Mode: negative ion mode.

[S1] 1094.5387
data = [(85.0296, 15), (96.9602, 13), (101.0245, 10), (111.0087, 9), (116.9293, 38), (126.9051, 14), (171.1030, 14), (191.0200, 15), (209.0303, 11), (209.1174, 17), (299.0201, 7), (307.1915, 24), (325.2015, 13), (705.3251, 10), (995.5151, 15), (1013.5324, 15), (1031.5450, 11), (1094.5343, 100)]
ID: By mass alone: 171.1030 C9H15O3-, 111.0087 C5H3O3-, 101.0245 C4H5O3-, 85.0296 C4H5O2-. No formula scored well. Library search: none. CE 27.5.

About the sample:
Species named by the depositors: Begonia cucullata
Mass spectrometer: Q Exactive
Data set: Reference metabolome of Begonia cucullata, several tissues, redundant spectra removed
